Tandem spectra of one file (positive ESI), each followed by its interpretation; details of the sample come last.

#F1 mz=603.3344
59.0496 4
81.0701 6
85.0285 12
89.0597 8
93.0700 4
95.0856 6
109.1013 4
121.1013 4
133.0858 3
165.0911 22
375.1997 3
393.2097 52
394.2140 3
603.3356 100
Likely formula C14H26O6 ([2M+Na]+, ion C28H52NaO12+). This ion alone may not settle the call. Estimated probability 0.72. Observed at 308 s.
Fragment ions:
  m/z 59.0496 C3H7O+
  m/z 81.0701 C6H9+
  m/z 85.0285 C4H5O2+
  m/z 89.0597 C4H9O2+
  m/z 93.0700 C7H9+
  m/z 95.0856 C7H11+
  m/z 109.1013 C8H13+
  m/z 133.0858 C6H13O3+
  m/z 165.0911 C10H13O2+
  m/z 393.2097 C16H34NaO9+
  m/z 603.3356 precursor

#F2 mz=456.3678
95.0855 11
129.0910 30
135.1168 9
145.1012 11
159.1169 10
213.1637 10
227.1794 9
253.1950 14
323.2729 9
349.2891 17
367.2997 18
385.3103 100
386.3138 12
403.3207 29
[M+NH4]+ of C26H46O5; a weak lead is CC(O)C(O)CCC(C)C1CCC2C3C(O)CC4CC(O)CCC4(C)C3CC(O)C12C or something close to it. Estimated probability 0.52. Observed at 290 s.
Chance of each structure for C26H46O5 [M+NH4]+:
  CC(O)C(O)CCC(C)C1CCC2C3C(O)CC4CC(O)CCC4(C)C3CC(O)C12C: 0.22
  CC(CCC(O)CCO)C1CCC2C3C(O)CC4CC(O)CCC4(C)C3CC(O)C12C: 0.13
  other: 0.65
Fragment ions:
  m/z 95.0855 C7H11+
  m/z 129.0910 C7H13O2+
  m/z 135.1168 C10H15+
  m/z 145.1012 C11H13+
  m/z 159.1169 C12H15+
  m/z 213.1637 C16H21+
  m/z 227.1794 C17H23+
  m/z 323.2729 C24H35+
  m/z 367.2997 C26H39O+ loss of H11NO4
  m/z 385.3103 C26H41O2+ loss of H9NO3
  m/z 403.3207 C26H43O3+ loss of 2 H2O + NH3

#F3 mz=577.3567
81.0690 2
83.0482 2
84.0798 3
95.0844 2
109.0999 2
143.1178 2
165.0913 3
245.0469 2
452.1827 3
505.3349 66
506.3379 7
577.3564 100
Best ion formula, uncertain: C28H50N4NaO7+. This spectrum alone may not be enough to confirm it. Estimated probability 0.55. Observed at 295 s.
Fragment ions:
  m/z 165.0913 C10H13O2+
  m/z 505.3349 C25H46N4NaO5+ loss of C3H4O2
  m/z 577.3564 precursor

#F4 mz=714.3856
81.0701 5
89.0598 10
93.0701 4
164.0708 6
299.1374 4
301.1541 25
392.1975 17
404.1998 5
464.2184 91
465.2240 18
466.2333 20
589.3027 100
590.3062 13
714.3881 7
By mass alone: 89.0598 C4H9O2+, 81.0701 C6H9+. Observed at 303 s.

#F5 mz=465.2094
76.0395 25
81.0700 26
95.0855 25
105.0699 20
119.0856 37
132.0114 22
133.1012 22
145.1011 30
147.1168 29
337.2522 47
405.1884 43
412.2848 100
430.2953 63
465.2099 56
Likely formula C22H34O9 ([M+Na]+, ion C22H34NaO9+). This scan alone may not settle the call. Estimated probability 0.91. Observed at 305 s.
Fragment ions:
  m/z 81.0700 C6H9+
  m/z 95.0855 C7H11+
  m/z 105.0699 C8H9+
  m/z 119.0856 C9H11+
  m/z 133.1012 C10H13+
  m/z 145.1011 C11H13+
  m/z 147.1168 C11H15+
  m/z 405.1884 C20H30NaO7+ loss of C2H4O2
  m/z 465.2099 precursor

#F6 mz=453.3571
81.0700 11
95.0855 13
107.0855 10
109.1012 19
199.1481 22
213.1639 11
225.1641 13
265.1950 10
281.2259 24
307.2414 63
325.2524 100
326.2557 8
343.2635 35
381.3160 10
Ion formula C27H49O5+; adduct and structure open. Much of the strong signal is not assigned to this ion. Observed at 306 s.

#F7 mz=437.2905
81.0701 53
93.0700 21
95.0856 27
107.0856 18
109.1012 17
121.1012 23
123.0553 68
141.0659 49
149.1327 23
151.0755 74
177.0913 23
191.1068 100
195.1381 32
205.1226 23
Likely formula C25H40O6 ([M+H]+, ion C25H41O6+). Estimated probability 0.80. Observed at 302 s.
Fragment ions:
  m/z 81.0701 C6H9+
  m/z 93.0700 C7H9+
  m/z 95.0856 C7H11+
  m/z 107.0856 C8H11+
  m/z 109.1012 C8H13+
  m/z 149.1327 C11H17+
  m/z 151.0755 C9H11O2+
  m/z 177.0913 C11H13O2+
  m/z 191.1068 C12H15O2+
  m/z 195.1381 C12H19O2+
  m/z 205.1226 C13H17O2+

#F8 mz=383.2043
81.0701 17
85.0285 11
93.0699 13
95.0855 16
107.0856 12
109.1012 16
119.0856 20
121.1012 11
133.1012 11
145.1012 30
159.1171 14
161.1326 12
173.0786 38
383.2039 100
By mass alone: 161.1326 C12H17+, 159.1171 C12H15+, 145.1012 C11H13+, 133.1012 C10H13+, 119.0856 C9H11+, 109.1012 C8H13+, 107.0856 C8H11+, 95.0855 C7H11+, 93.0699 C7H9+, 85.0285 C4H5O2+, 81.0701 C6H9+. Observed at 304 s.

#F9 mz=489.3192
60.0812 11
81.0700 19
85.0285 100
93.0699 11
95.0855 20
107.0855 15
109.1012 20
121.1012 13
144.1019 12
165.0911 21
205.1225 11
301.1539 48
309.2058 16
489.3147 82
By mass alone: 144.1019 C7H14NO2+, 109.1012 C8H13+, 107.0855 C8H11+, 95.0855 C7H11+, 93.0699 C7H9+, 85.0285 C4H5O2+, 81.0700 C6H9+, 60.0812 C3H10N+. Commonly read as 85.0285 (the acylcarnitine marker), though other structures fit. Observed at 289 s.

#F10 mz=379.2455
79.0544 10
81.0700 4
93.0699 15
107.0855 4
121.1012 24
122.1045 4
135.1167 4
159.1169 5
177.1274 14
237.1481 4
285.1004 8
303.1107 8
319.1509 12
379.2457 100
Best ion formula, uncertain: C20H36NaO5+. Estimated probability 0.70. Observed at 289 s.
Fragment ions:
  m/z 79.0544 C6H7+
  m/z 81.0700 C6H9+
  m/z 93.0699 C7H9+
  m/z 107.0855 C8H11+
  m/z 135.1167 C10H15+
  m/z 159.1169 C12H15+
  m/z 177.1274 C12H17O+
  m/z 237.1481 C14H21O3+
  m/z 379.2457 precursor

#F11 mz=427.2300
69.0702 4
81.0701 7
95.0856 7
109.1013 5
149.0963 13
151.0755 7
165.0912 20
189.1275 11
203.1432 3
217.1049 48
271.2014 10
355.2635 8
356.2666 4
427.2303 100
Best ion formula, uncertain: C20H36NaO8+. This ion alone may not settle the call. Estimated probability 0.74. Observed at 305 s.
Fragment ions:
  m/z 69.0702 C5H9+
  m/z 81.0701 C6H9+
  m/z 95.0856 C7H11+
  m/z 109.1013 C8H13+
  m/z 149.0963 C10H13O+
  m/z 151.0755 C9H11O2+
  m/z 165.0912 C10H13O2+
  m/z 189.1275 C13H17O+
  m/z 203.1432 C14H19O+
  m/z 217.1049 C8H18NaO5+
  m/z 427.2303 precursor

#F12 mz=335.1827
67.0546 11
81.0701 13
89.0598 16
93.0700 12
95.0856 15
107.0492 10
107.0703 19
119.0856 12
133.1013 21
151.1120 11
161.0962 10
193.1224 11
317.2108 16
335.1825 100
By mass alone: 151.1120 C10H15O+, 133.1013 C10H13+, 119.0856 C9H11+, 107.0703 C4H11O3+, 107.0492 C7H7O+, 95.0856 C7H11+, 93.0700 C7H9+, 89.0598 C4H9O2+, 81.0701 C6H9+, 67.0546 C5H7+. Commonly read as 89.0598 (polyethylene glycol unit), though other structures fit. Observed at 301 s.

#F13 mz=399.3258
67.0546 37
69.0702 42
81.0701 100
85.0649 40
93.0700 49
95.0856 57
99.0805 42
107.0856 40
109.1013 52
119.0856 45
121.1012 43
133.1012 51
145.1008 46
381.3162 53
Losses from the precursor: H2O to 381.3162. By mass alone: 145.1008 C11H13+, 133.1012 C10H13+, 119.0856 C9H11+, 109.1013 C8H13+, 107.0856 C8H11+, 99.0805 C6H11O+, 95.0856 C7H11+, 93.0700 C7H9+, 85.0649 C5H9O+, 81.0701 C6H9+, 69.0702 C5H9+, 67.0546 C5H7+. Observed at 300 s.

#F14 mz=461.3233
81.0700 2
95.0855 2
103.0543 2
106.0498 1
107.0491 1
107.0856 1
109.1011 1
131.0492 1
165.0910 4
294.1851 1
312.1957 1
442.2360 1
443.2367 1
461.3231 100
By mass alone: 109.1011 C8H13+, 107.0856 C8H11+, 107.0491 C7H7O+, 106.0498 C3H8NO3+, 103.0543 C8H7+, 95.0855 C7H11+, 81.0700 C6H9+. Observed at 289 s.

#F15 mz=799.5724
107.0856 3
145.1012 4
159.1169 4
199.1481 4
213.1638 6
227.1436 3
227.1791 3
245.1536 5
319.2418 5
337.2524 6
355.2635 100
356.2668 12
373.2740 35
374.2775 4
Best ion formula, uncertain: C48H79O9+. This ion alone may not settle the call. Estimated probability 0.86. Observed at 298 s.
Fragment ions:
  m/z 159.1169 C12H15+
  m/z 213.1638 C16H21+
  m/z 245.1536 C16H21O2+
  m/z 319.2418 C24H31+
  m/z 337.2524 C24H33O+
  m/z 355.2635 C24H35O2+
  m/z 373.2740 C24H37O3+

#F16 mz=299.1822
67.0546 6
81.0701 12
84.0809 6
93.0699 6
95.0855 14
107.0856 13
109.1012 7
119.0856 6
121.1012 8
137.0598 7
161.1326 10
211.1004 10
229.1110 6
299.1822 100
By mass alone: 161.1326 C12H17+, 119.0856 C9H11+, 109.1012 C8H13+, 107.0856 C8H11+, 95.0855 C7H11+, 93.0699 C7H9+, 84.0809 C5H10N+, 81.0701 C6H9+, 67.0546 C5H7+. Commonly read as 84.0809 (lysine or pipecolate immonium), though other structures fit. Observed at 303 s.

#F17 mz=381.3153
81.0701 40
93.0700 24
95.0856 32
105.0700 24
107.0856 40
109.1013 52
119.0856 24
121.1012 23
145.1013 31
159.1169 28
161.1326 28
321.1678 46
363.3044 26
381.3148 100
Losses from the precursor: H2O to 363.3044. By mass alone: 161.1326 C12H17+, 159.1169 C12H15+, 145.1013 C11H13+, 119.0856 C9H11+, 109.1013 C8H13+, 107.0856 C8H11+, 105.0700 C8H9+, 95.0856 C7H11+, 93.0700 C7H9+, 81.0701 C6H9+. Observed at 305 s.

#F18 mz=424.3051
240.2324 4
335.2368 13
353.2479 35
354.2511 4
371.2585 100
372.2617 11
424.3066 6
Likely 3-Dehydrocholic acid, CC(CCC(=O)O)C1CCC2C3C(O)CC4CC(=O)CCC4(C)C3CC(O)C12C or a close isomer (C24H38O5, [M+NH4]+). Estimated probability 0.88. Observed at 294 s.
Chance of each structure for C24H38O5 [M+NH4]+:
  3-Dehydrocholic acid, CC(CCC(=O)O)C1CCC2C3C(O)CC4CC(=O)CCC4(C)C3CC(O)C12C: 0.31
  other: 0.69
Fragment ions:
  m/z 335.2368 C24H31O+ loss of H11NO4
  m/z 353.2479 C24H33O2+ loss of H9NO3
  m/z 371.2585 C24H35O3+ loss of 2 H2O + NH3
  m/z 424.3066 precursor

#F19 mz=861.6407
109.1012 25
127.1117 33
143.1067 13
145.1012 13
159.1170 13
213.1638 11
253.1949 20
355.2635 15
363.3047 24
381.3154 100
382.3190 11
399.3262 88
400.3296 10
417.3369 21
By mass alone: 159.1170 C12H15+, 145.1012 C11H13+, 143.1067 C8H15O2+, 127.1117 C8H15O+, 109.1012 C8H13+. Observed at 298 s.

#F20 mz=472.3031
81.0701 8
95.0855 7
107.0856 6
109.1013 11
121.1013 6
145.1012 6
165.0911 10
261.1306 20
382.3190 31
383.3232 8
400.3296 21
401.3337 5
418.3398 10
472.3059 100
Likely Glycoursodeoxycholic acid, CC(CCC(=O)NCC(=O)O)C1CCC2C3C(O)CC4CC(O)CCC4(C)C3CCC12C or a close isomer (C26H43NO5, [M+Na]+). Likely class: Steroids and steroid derivatives. This ion alone may not settle the call. Estimated probability 0.82. Observed at 303 s.
Fragment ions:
  m/z 81.0701 C6H9+
  m/z 95.0855 C7H11+
  m/z 107.0856 C8H11+
  m/z 109.1013 C8H13+
  m/z 145.1012 C11H13+
  m/z 165.0911 C10H13O2+
  m/z 382.3190 C25H43NaO+•
  m/z 472.3059 precursor

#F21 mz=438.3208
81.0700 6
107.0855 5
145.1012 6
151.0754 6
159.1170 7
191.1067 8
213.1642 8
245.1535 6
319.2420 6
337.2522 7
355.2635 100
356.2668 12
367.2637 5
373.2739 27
Best ion formula, uncertain: C25H44NO5+. Estimated probability 0.59. Observed at 295 s.
Fragment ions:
  m/z 81.0700 C6H9+
  m/z 107.0855 C8H11+
  m/z 145.1012 C11H13+
  m/z 151.0754 C9H11O2+
  m/z 159.1170 C12H15+
  m/z 191.1067 C12H15O2+
  m/z 213.1642 C16H21+
  m/z 319.2420 C24H31+
  m/z 337.2522 C24H33O+
  m/z 355.2635 C24H35O2+ loss of CH9NO3
  m/z 367.2637 C25H35O2+ loss of H9NO3
  m/z 373.2739 C24H37O3+ loss of CH7NO2

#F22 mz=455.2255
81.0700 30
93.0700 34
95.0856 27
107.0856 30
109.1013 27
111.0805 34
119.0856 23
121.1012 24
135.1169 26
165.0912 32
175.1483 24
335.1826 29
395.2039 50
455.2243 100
Likely formula C21H36O9 ([M+Na]+, ion C21H36NaO9+). This ion alone may not settle the call. Estimated probability 0.86. Observed at 302 s.
Fragment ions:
  m/z 81.0700 C6H9+
  m/z 93.0700 C7H9+
  m/z 95.0856 C7H11+
  m/z 107.0856 C8H11+
  m/z 109.1013 C8H13+
  m/z 111.0805 C7H11O+
  m/z 119.0856 C9H11+
  m/z 135.1169 C10H15+
  m/z 165.0912 C10H13O2+
  m/z 175.1483 C13H19+
  m/z 335.1826 C17H28NaO5+
  m/z 395.2039 C19H32NaO7+ loss of C2H4O2
  m/z 455.2243 precursor

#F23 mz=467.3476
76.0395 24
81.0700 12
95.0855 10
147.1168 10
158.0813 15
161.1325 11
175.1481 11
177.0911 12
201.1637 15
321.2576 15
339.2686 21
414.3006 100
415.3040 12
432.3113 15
Likely Glycoursodeoxycholic acid, CC(CCC(=O)NCC(=O)O)C1CCC2C3C(O)CC4CC(O)CCC4(C)C3CCC12C or a close isomer (C26H43NO5, [M+NH4]+). Estimated probability 0.82. Observed at 302 s.
Fragment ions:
  m/z 76.0395 C2H6NO2+
  m/z 81.0700 C6H9+
  m/z 95.0855 C7H11+
  m/z 147.1168 C11H15+
  m/z 158.0813 C7H12NO3+
  m/z 161.1325 C12H17+
  m/z 175.1481 C13H19+
  m/z 177.0911 C11H13O2+
  m/z 201.1637 C15H21+
  m/z 321.2576 C24H33+
  m/z 339.2686 C24H35O+
  m/z 414.3006 C26H40NO3+ loss of 2 H2O + NH3
  m/z 432.3113 C26H42NO4+ loss of H2O + NH3

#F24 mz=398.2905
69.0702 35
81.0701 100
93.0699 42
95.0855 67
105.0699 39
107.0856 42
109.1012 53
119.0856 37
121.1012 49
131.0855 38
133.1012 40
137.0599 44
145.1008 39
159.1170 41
Likely formula C22H36O5 ([M+NH4]+, ion C22H40NO5+). Estimated probability 0.82. Observed at 301 s.
Fragment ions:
  m/z 69.0702 C5H9+
  m/z 81.0701 C6H9+
  m/z 93.0699 C7H9+
  m/z 95.0855 C7H11+
  m/z 105.0699 C8H9+
  m/z 107.0856 C8H11+
  m/z 109.1012 C8H13+
  m/z 119.0856 C9H11+
  m/z 131.0855 C10H11+
  m/z 133.1012 C10H13+
  m/z 137.0599 C8H9O2+
  m/z 145.1008 C11H13+
  m/z 159.1170 C12H15+

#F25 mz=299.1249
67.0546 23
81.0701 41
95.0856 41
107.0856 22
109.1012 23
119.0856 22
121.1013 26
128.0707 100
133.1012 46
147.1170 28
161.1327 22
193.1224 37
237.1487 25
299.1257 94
By mass alone: 161.1327 C12H17+, 147.1170 C11H15+, 133.1012 C10H13+, 128.0707 C6H10NO2+, 119.0856 C9H11+, 109.1012 C8H13+, 107.0856 C8H11+, 95.0856 C7H11+, 81.0701 C6H9+, 67.0546 C5H7+. Observed at 300 s.

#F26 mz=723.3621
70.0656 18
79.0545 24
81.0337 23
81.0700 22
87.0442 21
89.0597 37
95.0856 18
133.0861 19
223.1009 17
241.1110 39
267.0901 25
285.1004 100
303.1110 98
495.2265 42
By mass alone: 133.0861 C6H13O3+, 95.0856 C7H11+, 89.0597 C4H9O2+, 87.0442 C4H7O2+, 81.0700 C6H9+, 81.0337 C5H5O+, 79.0545 C6H7+, 70.0656 C4H8N+. Commonly read as 133.0861 (polyethylene glycol unit), 89.0597 (polyethylene glycol unit), 70.0656 (proline immonium), though other structures fit. Observed at 292 s.

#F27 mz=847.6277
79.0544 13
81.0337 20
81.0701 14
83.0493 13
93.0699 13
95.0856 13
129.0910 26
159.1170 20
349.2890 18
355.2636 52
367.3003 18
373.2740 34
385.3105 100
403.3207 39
By mass alone: 159.1170 C12H15+, 129.0910 C7H13O2+, 95.0856 C7H11+, 93.0699 C7H9+, 83.0493 C5H7O+, 81.0701 C6H9+, 81.0337 C5H5O+, 79.0544 C6H7+. Observed at 291 s.

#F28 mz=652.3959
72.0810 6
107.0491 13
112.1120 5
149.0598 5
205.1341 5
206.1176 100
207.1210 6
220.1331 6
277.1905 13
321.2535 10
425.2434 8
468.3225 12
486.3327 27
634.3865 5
By mass alone: 112.1120 C7H14N+, 107.0491 C7H7O+, 72.0810 C4H10N+. Tentative formulas, best first: C37H54N3O7+ (100% of fragment height). Observed at 308 s.

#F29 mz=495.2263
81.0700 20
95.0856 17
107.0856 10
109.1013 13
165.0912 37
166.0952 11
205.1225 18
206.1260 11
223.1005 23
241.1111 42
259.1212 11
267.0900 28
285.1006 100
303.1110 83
By mass alone: 109.1013 C8H13+, 107.0856 C8H11+, 95.0856 C7H11+, 81.0700 C6H9+. Tentative formulas, best first: C23H35N4O6S+ (97% of fragment height). Observed at 292 s.

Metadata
Sample origin: Homo sapiens
Acquired on: Q Exactive
Study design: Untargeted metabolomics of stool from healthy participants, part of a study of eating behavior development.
Extract: ethanol-water (9:1)
Method: C18 RP-UHPLC, Q Exactive, positive mode
Material: stool
Clinical group: healthy
Data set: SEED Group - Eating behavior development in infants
